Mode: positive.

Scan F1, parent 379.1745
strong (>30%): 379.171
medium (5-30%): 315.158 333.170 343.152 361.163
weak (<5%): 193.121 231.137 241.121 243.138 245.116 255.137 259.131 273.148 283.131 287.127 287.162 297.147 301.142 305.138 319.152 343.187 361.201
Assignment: Precursor loses H2O to 361.163, 2 H2O to 343.152, C2H4O2 to 319.152, CH2O2 + H2O to 315.158. Retention time: 6.2 min.

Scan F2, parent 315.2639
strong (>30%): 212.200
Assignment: Likely 2-[3-(decanoylamino)propyl-dimethylazaniumyl]acetate, CCCCCCCCCC(=O)NCCC[N+](C)(C)CC(=O)[O-] (C17H34N2O3, [M+H]+). Retention time: 6.2 min.
Ranked candidates for C17H34N2O3 [M+H]+: 0.72 2-[3-(decanoylamino)propyl-dimethylazaniumyl]acetate, CCCCCCCCCC(=O)NCCC[N+](C)(C)CC(=O)[O-]; 0.28 none of these
Peak formulas, by exact mass: 212.200 C13H26NO+ (*CCCNC(=O)CCCCCCCCC)

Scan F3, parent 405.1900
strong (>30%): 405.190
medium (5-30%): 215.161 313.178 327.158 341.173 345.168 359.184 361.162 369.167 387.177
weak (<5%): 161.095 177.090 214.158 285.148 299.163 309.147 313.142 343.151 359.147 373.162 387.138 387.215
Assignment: C22H29O7+; most likely C22H28O7 as [M+H]+. No structure assigned. Class: Prenol lipids. Retention time: 6.3 min.
Peak formulas, by exact mass: 161.095 C11H13O+; 177.090 C11H13O2+; 285.148 C18H21O3+; 299.163 C19H23O3+; 309.147 C20H21O3+ loss of C2H8O4; 313.142 C19H21O4+ loss of C3H8O3; 313.178 C20H25O3+ loss of C2H4O4; 327.158 C20H23O4+ loss of C2H6O3; 341.173 C21H25O4+ loss of CH2O2 + H2O; 343.151 C20H23O5+ loss of C2H6O2; 345.168 C20H25O5+ loss of C2H4O2; 359.147 C20H23O6+ loss of C2H6O; 359.184 C21H27O5+ loss of CH2O2; 361.162 C20H25O6+ loss of C2H4O; 369.167 C22H25O5+ loss of 2 H2O; 373.162 C21H25O6+ loss of CH4O; 405.190 precursor

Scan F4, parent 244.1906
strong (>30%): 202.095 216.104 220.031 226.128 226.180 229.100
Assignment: The ion is C13H26NO3+. A better scan would help confirm this. Retention time: 6.4 min.

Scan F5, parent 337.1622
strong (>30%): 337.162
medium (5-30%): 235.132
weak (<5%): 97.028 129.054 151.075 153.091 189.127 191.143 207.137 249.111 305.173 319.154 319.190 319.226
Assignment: Fragments with one fitting formula: 151.075 C9H11O2+, 129.054 C6H9O3+, 97.028 C5H5O2+. Tentative formulas, best first: C16H26NaO6+ (60% of fragment height). Retention time: 6.4 min.

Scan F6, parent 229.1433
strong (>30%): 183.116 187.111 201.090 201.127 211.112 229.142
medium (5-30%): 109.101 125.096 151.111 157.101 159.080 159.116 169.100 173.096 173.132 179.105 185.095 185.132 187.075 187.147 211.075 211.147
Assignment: The ion is C12H21O4+. A better scan would help confirm this. Retention time: 6.5 min.

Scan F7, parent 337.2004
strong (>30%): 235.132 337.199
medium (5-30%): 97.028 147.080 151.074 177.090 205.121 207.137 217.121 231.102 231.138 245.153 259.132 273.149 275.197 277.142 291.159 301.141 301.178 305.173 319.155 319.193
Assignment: C19H29O5+; most likely C19H28O5 as [M+H]+. No structure assigned. A better scan would help confirm this. Retention time: 6.6 min.
Peak formulas, by exact mass: 97.028 C5H5O2+; 147.080 C10H11O+; 151.074 C9H11O2+; 177.090 C11H13O2+; 205.121 C13H17O2+; 207.137 C13H19O2+; 217.121 C14H17O2+; 231.138 C15H19O2+; 235.132 C14H19O3+; 245.153 C16H21O2+ loss of C3H8O3; 259.132 C16H19O3+ loss of C3H10O2; 277.142 C16H21O4+ loss of C3H8O; 301.178 C19H25O3+ loss of 2 H2O; 305.173 C18H25O4+ loss of CH4O; 337.199 precursor

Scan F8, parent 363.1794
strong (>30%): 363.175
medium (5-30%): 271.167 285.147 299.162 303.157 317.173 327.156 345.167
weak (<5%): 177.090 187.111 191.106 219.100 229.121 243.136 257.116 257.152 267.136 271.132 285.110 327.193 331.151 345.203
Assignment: Precursor loses H2O to 345.167, 2 H2O to 327.156, CH2O2 to 317.173, CH2O2 + H2O to 299.162. Retention time: 6.6 min.

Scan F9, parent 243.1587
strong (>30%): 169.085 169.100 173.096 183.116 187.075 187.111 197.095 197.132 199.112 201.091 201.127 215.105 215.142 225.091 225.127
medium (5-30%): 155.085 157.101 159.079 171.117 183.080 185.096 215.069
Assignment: The ion is C13H23O4+. This ion alone may not settle the call. Retention time: 6.7 min.

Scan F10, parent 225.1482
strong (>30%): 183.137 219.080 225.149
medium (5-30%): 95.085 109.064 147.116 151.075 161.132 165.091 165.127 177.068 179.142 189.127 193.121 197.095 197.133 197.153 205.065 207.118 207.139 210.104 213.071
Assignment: C13H21O3+; most likely C13H20O3 as [M+H]+. No structure assigned. Retention time: 6.8 min.

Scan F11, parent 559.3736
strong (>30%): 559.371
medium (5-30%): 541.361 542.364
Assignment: Tentative composition C32H51N2O6+. Retention time: 6.8 min.
Ranked candidates for C32H50N2O6 [M+H]+: 0.12 CC1CC(C)CC(C)C(O)C(C#N)=CC=CCC(C2CCCC2C(=O)N2CCOCC2)OC(=O)CC(O)C(C)C1; 0.04 CC1(C)CC(C(CC(=O)O)NC(=O)CON=C2C=C3CCC4C(CCC5(C)C4CCC5(C)O)C3(C)CC2)CCO1; 0.84 none of these
Peak formulas, by exact mass: 541.361 C32H49N2O5+ loss of H2O; 559.371 precursor

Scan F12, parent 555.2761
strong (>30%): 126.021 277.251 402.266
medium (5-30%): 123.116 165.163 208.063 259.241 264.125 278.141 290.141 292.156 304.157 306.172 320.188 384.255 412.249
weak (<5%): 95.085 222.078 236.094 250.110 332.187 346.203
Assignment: C24H47N2O8S2+; most likely C24H46N2O8S2 as [M+H]+. No structure assigned. Retention time: 6.8 min.
Peak formulas, by exact mass: 95.085 C7H11+; 123.116 C9H15+; 126.021 C2H8NO3S+; 165.163 C12H21+; 208.063 C7H14NO4S+; 222.078 C8H16NO4S+; 236.094 C9H18NO4S+; 250.110 C10H20NO4S+; 259.241 C19H31+; 264.125 C11H22NO4S+; 277.251 C19H33O+; 278.141 C12H24NO4S+; 290.141 C13H24NO4S+; 292.156 C13H26NO4S+; 304.157 C14H26NO4S+; 306.172 C14H28NO4S+; 320.188 C15H30NO4S+; 332.187 C16H30NO4S+; 346.203 C17H32NO4S+; 384.255 C21H38NO3S+; 402.266 C21H40NO4S+; 412.249 C22H38NO4S+

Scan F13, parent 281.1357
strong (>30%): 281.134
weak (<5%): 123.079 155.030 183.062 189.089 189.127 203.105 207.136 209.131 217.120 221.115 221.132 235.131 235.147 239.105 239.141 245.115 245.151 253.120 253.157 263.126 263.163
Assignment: Tentative composition C13H22NaO5+. The call may need more than this one scan. Retention time: 6.9 min.

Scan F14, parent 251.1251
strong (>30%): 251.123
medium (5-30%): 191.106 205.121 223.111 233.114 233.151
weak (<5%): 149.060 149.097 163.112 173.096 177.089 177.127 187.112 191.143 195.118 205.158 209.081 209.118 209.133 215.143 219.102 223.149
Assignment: The ion is C12H20NaO4+. A better scan would help confirm this. Retention time: 6.9 min.

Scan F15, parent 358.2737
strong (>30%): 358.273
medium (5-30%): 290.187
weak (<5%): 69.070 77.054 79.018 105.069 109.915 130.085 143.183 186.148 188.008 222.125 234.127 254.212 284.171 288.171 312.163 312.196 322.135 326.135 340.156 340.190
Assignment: Tentative composition C23H36NO2+. A better scan would help confirm this. Retention time: 7.0 min.

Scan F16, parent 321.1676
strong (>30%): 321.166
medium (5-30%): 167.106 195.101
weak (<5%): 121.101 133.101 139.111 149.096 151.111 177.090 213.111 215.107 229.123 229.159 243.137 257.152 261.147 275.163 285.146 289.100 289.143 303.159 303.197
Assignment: Tentative composition C16H26NaO5+. A better scan would help confirm this. Retention time: 7.0 min.
Peak formulas, by exact mass: 121.101 C9H13+; 133.101 C10H13+; 139.111 C9H15O+; 149.096 C10H13O+; 151.111 C10H15O+; 167.106 C10H15O2+; 177.090 C11H13O2+; 195.101 C11H15O3+; 213.111 C11H17O4+; 243.137 C16H19O2+ loss of H7NaO3; 261.147 C16H21O3+ loss of H5NaO2; 321.166 precursor

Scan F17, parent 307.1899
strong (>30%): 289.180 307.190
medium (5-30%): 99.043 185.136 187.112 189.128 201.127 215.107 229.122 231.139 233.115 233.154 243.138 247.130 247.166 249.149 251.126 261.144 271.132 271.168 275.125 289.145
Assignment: The ion is C18H27O4+. Retention time: 7.0 min.

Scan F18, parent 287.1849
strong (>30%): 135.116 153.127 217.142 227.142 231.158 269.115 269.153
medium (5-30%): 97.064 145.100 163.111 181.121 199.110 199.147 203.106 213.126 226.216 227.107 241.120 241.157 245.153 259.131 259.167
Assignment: The ion is C15H27O5+. A better scan would help confirm this. Retention time: 7.1 min.
Peak formulas, by exact mass: 97.064 C6H9O+; 135.116 C10H15+; 145.100 C11H13+; 153.127 C10H17O+; 181.121 C11H17O2+; 199.110 C14H15O+ loss of CH12O4; 203.106 C13H15O2+ loss of C2H12O3; 217.142 C11H21O4+ loss of C4H6O; 231.158 C12H23O4+ loss of C3H4O

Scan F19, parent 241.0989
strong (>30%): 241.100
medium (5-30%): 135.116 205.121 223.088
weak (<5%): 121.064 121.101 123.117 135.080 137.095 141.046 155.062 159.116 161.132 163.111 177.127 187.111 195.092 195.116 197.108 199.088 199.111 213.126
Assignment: Precursor loses H2O to 223.088, HCl to 205.121, C2H2O to 199.088, CO2 to 197.108. Tentative formulas, best first: C13H18ClO2+ (78% of fragment height). Assuming C13H18ClO2+: peaks explained: 223.088 C13H16ClO+, 205.121 C13H17O2+, 199.088 C11H16ClO+, 197.108 C12H18Cl+, 195.092 C12H16Cl+, 187.111 C13H15O+, 177.127 C12H17O+, 163.111 C11H15O+, 161.132 C12H17+, 159.116 C12H15+, 155.062 C9H12Cl+, 141.046 C8H10Cl+, 137.095 C9H13O+, 135.116 C10H15+, 135.080 C9H11O+, 123.117 C9H15+, 121.101 C9H13+, 121.064 C8H9O+. Retention time: 7.1 min.

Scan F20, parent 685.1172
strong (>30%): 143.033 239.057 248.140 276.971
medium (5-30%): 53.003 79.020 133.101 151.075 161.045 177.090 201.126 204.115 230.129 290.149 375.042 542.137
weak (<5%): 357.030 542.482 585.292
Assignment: Fragments with one fitting formula: 151.075 C9H11O2+, 143.033 C6H7O4+, 133.101 C10H13+. Retention time: 7.1 min.

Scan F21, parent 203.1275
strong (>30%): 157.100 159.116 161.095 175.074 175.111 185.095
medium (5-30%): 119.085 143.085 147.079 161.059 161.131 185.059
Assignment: Fragments with one fitting formula: 147.079 C10H11O+. Retention time: 7.2 min.

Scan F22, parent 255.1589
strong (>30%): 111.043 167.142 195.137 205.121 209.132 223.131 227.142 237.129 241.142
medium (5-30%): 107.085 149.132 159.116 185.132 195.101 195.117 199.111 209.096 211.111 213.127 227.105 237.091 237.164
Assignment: C14H23O4+; most likely C14H22O4 as [M+H]+. No structure assigned. Retention time: 7.2 min.
Peak formulas, by exact mass: 107.085 C8H11+; 111.043 C6H7O2+; 149.132 C11H17+; 159.116 C12H15+ loss of C2H8O4; 167.142 C11H19O+ loss of C3H4O3; 195.101 C11H15O3+ loss of C3H8O; 195.137 C12H19O2+ loss of C2H4O2; 205.121 C13H17O2+ loss of CH6O2; 241.142 C13H21O4+ loss of CH2

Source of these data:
Source given for the study: environmental samples
MS platform: LTQ Orbitrap Elite
Site: Imperial Beach
Material: seawater or river water
Extract: PPL solid-phase extraction
Setting: surf zone
Method: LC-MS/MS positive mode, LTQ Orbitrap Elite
Latitude and longitude as deposited: 32.58 N, 117.13 W
Project: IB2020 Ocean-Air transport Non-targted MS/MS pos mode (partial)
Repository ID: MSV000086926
